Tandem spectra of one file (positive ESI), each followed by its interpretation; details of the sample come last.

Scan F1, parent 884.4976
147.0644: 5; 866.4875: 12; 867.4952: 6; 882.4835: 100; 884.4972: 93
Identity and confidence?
Best ion formula, uncertain: C45H74NO16+. tR 183 s.

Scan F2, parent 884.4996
114.0905: 1 = C6H12NO+; 126.1276: 1 = C8H16N+; 129.0540: 2 = C6H9O3+; 251.1816: 1; 376.3018: 1 = C27H38N+
392.2941: 2 = C27H38NO+; 393.2958: 1; 394.3091: 2 = C27H40NO+; 410.3051: 2 = C27H40NO2+; 411.3051: 1 = C31H39+
412.3213: 1 = C27H42NO2+; 428.3141: 2 = C27H42NO3+; 429.3181: 1; 736.4219: 1 = C39H62NO12+; 848.4781: 1 = C45H70NO14+ (loss of 2 H2O)
849.4821: 1; 864.4720: 4; 865.4725: 2; 866.4826: 2 = C45H72NO15+ (loss of H2O); 867.4860: 1
882.4818: 4; 884.5007: 100 = precursor
Annotation?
Likely formula C45H73NO16 ([M+H]+, ion C45H74NO16+). Class: Steroids and steroid derivatives. tR 180 s.
Ranked candidates for C45H73NO16 [M+H]+: CC1CCC2(NC1)OC1CC3C4CC=C5CC(OC6OC(CO)C(OC7OC(C)C(O)C(O)C7O)C(O)C6OC6OC(C)C(O)C(O)C6O)CCC5(C)C4CC(O)C3(C)C1C2C: 12%; CC1CCC2(NC1)OC1CC3C4CC=C5CC(OC6OC(CO)C(O)C(O)C6OC6OC(C)C(OC7OC(C)C(O)C(O)C7O)C(O)C6O)CCC5(C)C4CC(O)C3(C)C1C2C: 6%; CC1CCC2(NC1)OC1CC3C4CC=C5CC(OC6OC(CO)C(O)C(OC7OC(C)C(O)C(O)C7O)C6OC6OC(C)C(O)C(O)C6O)CCC5(C)C4CC(O)C3(C)C1C2C (in silico): 4%; other: 78%

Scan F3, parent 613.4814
105.0702: 9 = C8H9+; 109.1016: 11 = C8H13+; 121.1010: 17 = C9H13+; 123.1178: 10 = C9H15+; 131.0847: 11 = C10H11+
135.1187: 8; 147.1173: 17 = C11H15+; 159.1164: 19 = C12H15+; 161.1309: 16; 173.1318: 16 = C13H17+
175.1457: 9; 187.1479: 13 = C14H19+; 203.1804: 10 = C15H23+; 259.2065: 19 = C18H27O+; 261.2211: 18 = C18H29O+
263.2370: 9 = C18H31O+; 335.2581: 37 = C21H35O3+; 336.2621: 10; 337.2704: 15; 595.4702: 19 = C39H63O4+ (loss of H2O)
596.4812: 10; 613.4833: 100 = precursor
What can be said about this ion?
Likely formula C39H64O5 ([M+H]+, ion C39H65O5+). Class: Glycerolipids. tR 495 s.

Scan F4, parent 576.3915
109.1009: 1 = C8H13+; 114.0912: 2 = C6H12NO+; 121.1010: 1 = C9H13+; 124.1117: 1 = C8H14N+; 126.1283: 1 = C8H16N+
133.1011: 1 = C10H13+; 145.0485: 1 = C6H9O4+; 147.1171: 2 = C11H15+; 157.1005: 3 = C12H13+; 159.1163: 1 = C12H15+
253.1952: 17 = C19H25+; 254.1980: 3; 271.2050: 3 = C19H27O+; 396.3266: 1 = C27H42NO+; 433.2571: 1 = C25H37O6+
558.3792: 9 = C33H52NO6+ (loss of H2O); 559.3811: 3; 560.3840: 1; 576.3918: 100 = precursor
Which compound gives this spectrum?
[M+H]+ of C33H53NO7; a weak lead is 3beta-{O-glucopyranosyloxy}-22alphaN-spirosol-5-ene, CC1CCC2(NC1)OC1CC3C4CC=C5CC(OC6OC(CO)C(O)C(O)C6O)CCC5(C)C4CCC3(C)C1C2C or something close to it. tR 204 s.
Ranked candidates for C33H53NO7 [M+H]+: 3beta-{O-glucopyranosyloxy}-22alphaN-spirosol-5-ene, CC1CCC2(NC1)OC1CC3C4CC=C5CC(OC6OC(CO)C(O)C(O)C6O)CCC5(C)C4CCC3(C)C1C2C: 51%; other: 49%

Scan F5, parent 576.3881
109.0990: 2; 114.0919: 3 = C6H12NO+; 145.0507: 3 = C6H9O4+; 147.1154: 3 = C11H15+; 157.1039: 3
251.1801: 3 = C19H23+; 253.1962: 12 = C19H25+; 254.1993: 4; 271.2025: 4; 396.3347: 2
414.3307: 3; 558.3774: 8 = C33H52NO6+ (loss of H2O); 559.3779: 5; 574.3736: 5; 576.3882: 100 = precursor
What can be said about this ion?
[M+H]+ of C33H53NO7; a weak lead is 3beta-{O-glucopyranosyloxy}-22alphaN-spirosol-5-ene, CC1CCC2(NC1)OC1CC3C4CC=C5CC(OC6OC(CO)C(O)C(O)C6O)CCC5(C)C4CCC3(C)C1C2C or something close to it. Class: Steroids and steroid derivatives. tR 198 s.
Ranked candidates for C33H53NO7 [M+H]+: 3beta-{O-glucopyranosyloxy}-22alphaN-spirosol-5-ene, CC1CCC2(NC1)OC1CC3C4CC=C5CC(OC6OC(CO)C(O)C(O)C6O)CCC5(C)C4CCC3(C)C1C2C: 53%; other: 47%

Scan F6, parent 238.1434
109.0640: 9 = C7H9O+; 136.1120: 24 = C9H14N+; 148.0751: 9 = C9H10NO+ (loss of C4H10O2); 150.1270: 5 = C10H16N+ (loss of C3H4O3); 178.1224: 100 = C11H16NO+ (loss of C2H4O2)
179.1245: 18; 238.1433: 27 = precursor
Best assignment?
Likely formula C13H19NO3 ([M+H]+, ion C13H20NO3+). tR 258 s.

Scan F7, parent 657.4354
107.0502: 4 = C7H7O+; 149.0589: 13 = C9H9O2+; 161.0811: 8 = C7H13O4+; 163.1119: 23 = C11H15O+; 219.1737: 9 = C15H23O+
267.1227: 100 = C14H19O5+; 268.1259: 19; 285.1307: 8; 323.1855: 94 = C18H27O5+; 324.1862: 21
379.2463: 7 = C22H35O5+; 415.1744: 24 = C23H27O7+; 416.1771: 11; 433.1879: 10 = C23H29O8+; 471.2355: 21 = C27H35O7+
472.2406: 5; 527.3002: 19 = C31H43O7+; 528.3040: 7
Best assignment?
Tentatively CC(C)(C)c1cc(CCC(=O)OCC(CO)(CO)COC(=O)CCc2cc(C(C)(C)C)c(O)c(C(C)(C)C)c2)cc(C(C)(C)C)c1O (C39H60O8, [M+H]+). Class: Benzene and substituted derivatives. tR 439 s.
Ranked candidates for C39H60O8 [M+H]+: CC(C)(C)c1cc(CCC(=O)OCC(CO)(CO)COC(=O)CCc2cc(C(C)(C)C)c(O)c(C(C)(C)C)c2)cc(C(C)(C)C)c1O: 65%; CC(C)(C)c1cc(CCC(=O)OCC(C)(COC(=O)CCc2cc(C(C)(C)C)c(O)c(C(C)(C)C)c2)C(O)O)cc(C(C)(C)C)c1O: 7%; other: 28%

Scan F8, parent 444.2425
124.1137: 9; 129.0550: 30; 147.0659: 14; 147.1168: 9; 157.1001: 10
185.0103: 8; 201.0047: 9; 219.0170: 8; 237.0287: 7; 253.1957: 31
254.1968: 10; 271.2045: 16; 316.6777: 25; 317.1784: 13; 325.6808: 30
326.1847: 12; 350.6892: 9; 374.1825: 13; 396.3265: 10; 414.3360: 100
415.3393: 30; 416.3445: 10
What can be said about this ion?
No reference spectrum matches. Formula: undetermined. By mass alone: 147.1168 C11H15+. tR 208 s.

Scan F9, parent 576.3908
109.1013: 1 = C8H13+; 114.0915: 2 = C6H12NO+; 121.1009: 1 = C9H13+; 124.1123: 1 = C8H14N+; 126.1278: 1 = C8H16N+
127.0392: 1 = C6H7O3+; 133.1005: 1 = C10H13+; 145.0488: 1 = C6H9O4+; 145.1008: 1 = C11H13+; 147.1167: 1 = C11H15+
157.1007: 4 = C12H13+; 159.1167: 1 = C12H15+; 171.1168: 1 = C13H15+; 197.1331: 1 = C15H17+; 253.1951: 12 = C19H25+
254.1985: 2; 271.2056: 3 = C19H27O+; 272.2077: 1; 433.2597: 1 = C25H37O6+; 558.3795: 7 = C33H52NO6+ (loss of H2O)
559.3804: 2; 576.3916: 100 = precursor
What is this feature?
[M+H]+ of C33H53NO7; a weak lead is 3beta-{O-glucopyranosyloxy}-22alphaN-spirosol-5-ene, CC1CCC2(NC1)OC1CC3C4CC=C5CC(OC6OC(CO)C(O)C(O)C6O)CCC5(C)C4CCC3(C)C1C2C or something close to it. Class: Steroids and steroid derivatives. tR 206 s.
Ranked candidates for C33H53NO7 [M+H]+: 3beta-{O-glucopyranosyloxy}-22alphaN-spirosol-5-ene, CC1CCC2(NC1)OC1CC3C4CC=C5CC(OC6OC(CO)C(O)C(O)C6O)CCC5(C)C4CCC3(C)C1C2C: 57%; other: 43%

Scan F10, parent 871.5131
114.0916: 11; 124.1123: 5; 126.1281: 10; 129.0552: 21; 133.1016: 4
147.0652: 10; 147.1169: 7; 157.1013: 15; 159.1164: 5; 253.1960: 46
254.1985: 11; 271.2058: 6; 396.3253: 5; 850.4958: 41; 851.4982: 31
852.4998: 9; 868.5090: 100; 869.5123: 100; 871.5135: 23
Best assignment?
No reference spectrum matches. Formula: undetermined. By mass alone: 157.1013 C12H13+, 147.1169 C11H15+, 126.1281 C8H16N+. tR 208 s.

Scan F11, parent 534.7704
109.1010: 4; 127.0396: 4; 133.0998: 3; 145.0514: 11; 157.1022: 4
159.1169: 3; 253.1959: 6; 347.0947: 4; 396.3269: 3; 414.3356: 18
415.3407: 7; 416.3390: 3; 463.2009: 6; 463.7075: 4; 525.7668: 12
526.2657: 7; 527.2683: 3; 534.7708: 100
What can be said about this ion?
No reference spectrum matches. Formula: undetermined. By mass alone: 159.1169 C12H15+, 157.1022 C12H13+, 109.1010 C8H13+. tR 198 s.

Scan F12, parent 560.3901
179.0686: 5 = C8H12NaO3+; 181.1209: 4; 199.0937: 4 = C8H16NaO4+; 208.1325: 4 = C12H18NO2+; 236.1266: 8
237.1345: 5 = C10H21O6+; 276.1187: 9 = C13H19NNaO4+; 334.1248: 4 = C15H21NNaO6+; 336.1440: 4 = C15H23NNaO6+; 388.2432: 5 = C21H35NNaO4+
448.2660: 21 = C23H39NNaO6+; 449.2710: 7; 451.2273: 5; 500.3651: 6; 558.3773: 6
560.3914: 100 = precursor
Best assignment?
Likely formula C31H55NO6 ([M+Na]+, ion C31H55NNaO6+). A better scan would help confirm this. tR 497 s.

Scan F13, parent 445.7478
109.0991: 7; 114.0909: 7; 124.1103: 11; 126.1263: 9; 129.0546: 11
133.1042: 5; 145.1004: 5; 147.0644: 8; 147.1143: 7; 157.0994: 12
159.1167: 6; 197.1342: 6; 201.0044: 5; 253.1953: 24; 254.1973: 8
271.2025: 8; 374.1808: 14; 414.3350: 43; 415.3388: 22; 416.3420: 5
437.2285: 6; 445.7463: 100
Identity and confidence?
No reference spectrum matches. Formula: undetermined. By mass alone: 159.1167 C12H15+. tR 210 s.

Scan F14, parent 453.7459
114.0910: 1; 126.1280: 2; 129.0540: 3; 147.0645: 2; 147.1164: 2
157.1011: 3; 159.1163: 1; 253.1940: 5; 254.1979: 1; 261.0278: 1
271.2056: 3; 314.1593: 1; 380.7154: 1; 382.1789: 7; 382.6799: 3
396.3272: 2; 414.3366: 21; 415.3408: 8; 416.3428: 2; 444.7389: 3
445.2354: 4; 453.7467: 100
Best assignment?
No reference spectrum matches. Formula: undetermined. By mass alone: 157.1011 C12H13+, 147.1164 C11H15+, 126.1280 C8H16N+. tR 204 s.

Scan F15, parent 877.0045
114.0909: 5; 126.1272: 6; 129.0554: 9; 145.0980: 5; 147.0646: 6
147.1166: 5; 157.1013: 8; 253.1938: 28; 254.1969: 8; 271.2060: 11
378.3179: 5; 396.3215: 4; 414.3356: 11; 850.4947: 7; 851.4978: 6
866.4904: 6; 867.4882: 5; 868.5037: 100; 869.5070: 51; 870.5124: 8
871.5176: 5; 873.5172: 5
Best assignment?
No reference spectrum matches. Formula: undetermined. By mass alone: 157.1013 C12H13+, 126.1272 C8H16N+. tR 206 s.

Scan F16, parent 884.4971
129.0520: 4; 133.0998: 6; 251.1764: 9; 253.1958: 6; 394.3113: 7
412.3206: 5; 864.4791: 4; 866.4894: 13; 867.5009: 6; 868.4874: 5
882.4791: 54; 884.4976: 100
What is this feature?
Best ion formula, uncertain: C45H74NO16+. tR 184 s.

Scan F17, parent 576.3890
107.0850: 1 = C8H11+; 109.1006: 2 = C8H13+; 114.0922: 3 = C6H12NO+; 124.1097: 2; 126.1260: 1
127.1093: 2; 127.1285: 1; 133.1011: 4 = C10H13+; 147.1147: 2; 157.1019: 4 = C12H13+
159.1160: 1 = C12H15+; 175.1122: 1 = C12H15O+; 197.1312: 2 = C15H17+; 253.1949: 17 = C19H25+; 254.1972: 3
271.2051: 5 = C19H27O+; 379.3007: 1 = C27H39O+; 414.3325: 2; 433.2553: 1 = C25H37O6+; 558.3770: 9 = C33H52NO6+ (loss of H2O)
559.3815: 4; 576.3889: 100 = precursor
Identity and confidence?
[M+H]+ of C33H53NO7; a weak lead is 3beta-{O-glucopyranosyloxy}-22alphaN-spirosol-5-ene, CC1CCC2(NC1)OC1CC3C4CC=C5CC(OC6OC(CO)C(O)C(O)C6O)CCC5(C)C4CCC3(C)C1C2C or something close to it. Class: Steroids and steroid derivatives. tR 200 s.
Ranked candidates for C33H53NO7 [M+H]+: 3beta-{O-glucopyranosyloxy}-22alphaN-spirosol-5-ene, CC1CCC2(NC1)OC1CC3C4CC=C5CC(OC6OC(CO)C(O)C(O)C6O)CCC5(C)C4CCC3(C)C1C2C: 55%; other: 45%

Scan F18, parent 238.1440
136.1123: 13 = C9H14N+; 137.0957: 4 = C9H13O+; 148.0752: 5 = C9H10NO+ (loss of C4H10O2); 150.1266: 5 = C10H16N+ (loss of C3H4O3); 178.1224: 100 = C11H16NO+ (loss of C2H4O2)
179.1259: 12; 238.1430: 19 = precursor
Best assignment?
Likely formula C13H19NO3 ([M+H]+, ion C13H20NO3+). tR 261 s.

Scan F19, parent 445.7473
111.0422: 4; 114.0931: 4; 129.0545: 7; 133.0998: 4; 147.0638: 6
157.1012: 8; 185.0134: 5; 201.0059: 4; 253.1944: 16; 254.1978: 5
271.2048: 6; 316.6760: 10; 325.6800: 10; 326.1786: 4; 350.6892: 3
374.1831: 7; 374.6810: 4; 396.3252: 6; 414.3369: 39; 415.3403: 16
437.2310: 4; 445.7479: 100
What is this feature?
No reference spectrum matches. Formula: undetermined. By mass alone: 157.1012 C12H13+. tR 209 s.

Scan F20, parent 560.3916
153.0921: 4 = C9H13O2+; 181.0823: 4 = C8H14NaO3+; 181.1232: 4 = C11H17O2+; 197.0784: 5 = C8H14NaO4+; 199.0973: 9 = C10H15O4+
236.1274: 11; 276.1179: 5; 334.1196: 4; 336.1411: 13 = C15H23NNaO6+; 389.2534: 5
446.2510: 13 = C23H37NNaO6+; 448.2660: 26 = C23H39NNaO6+; 449.2663: 7; 450.2697: 7; 500.3684: 12 = C29H51NNaO4+ (loss of C2H4O2)
558.3723: 16; 560.3907: 100 = precursor
Identity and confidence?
Likely formula C31H55NO6 ([M+Na]+, ion C31H55NNaO6+). A better scan would help confirm this. tR 498 s.

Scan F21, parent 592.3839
131.0833: 5; 145.0480: 5; 147.1155: 4 = C11H15+; 149.0939: 6; 157.0998: 6 = C12H13+
161.1300: 5; 253.1943: 14 = C19H25+; 254.1994: 4; 255.2106: 13 = C19H27+; 256.2102: 4
271.2060: 5 = C19H27O+; 273.2219: 5 = C19H29O+; 287.0549: 7 = C15H11O6+; 433.2551: 4 = C25H37O6+; 435.2686: 12
436.2726: 4; 574.3717: 47 = C33H52NO7+ (loss of H2O); 575.3747: 17; 576.3875: 40; 577.3914: 9
590.3651: 6; 592.3828: 100 = precursor
What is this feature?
Likely formula C33H53NO8 ([M+H]+, ion C33H54NO8+). Class: Steroids and steroid derivatives. tR 175 s.
Ranked candidates for C33H53NO8 [M+H]+: CC1CNC2(OC3CC4C5CC=C6CC(OC7OC(CO)C(O)C(O)C7O)CCC6(C)C5CCC4(C)C3C2C)C(O)C1 (in silico): 11%; other: 89%

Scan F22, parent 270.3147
158.1901: 19 = C10H24N+; 159.1902: 3; 270.3158: 100 = precursor
What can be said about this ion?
Best ion formula, uncertain: C18H40N+. Class: Organonitrogen compounds. tR 324 s.

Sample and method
Organism or sample type: Solanum umbelliferum
Mass spectrometer: maXis
This injection: method: maXis QTOF, C18, positive mode; material: leaf
Data set: 3D Nightshade MaXis
Keywords: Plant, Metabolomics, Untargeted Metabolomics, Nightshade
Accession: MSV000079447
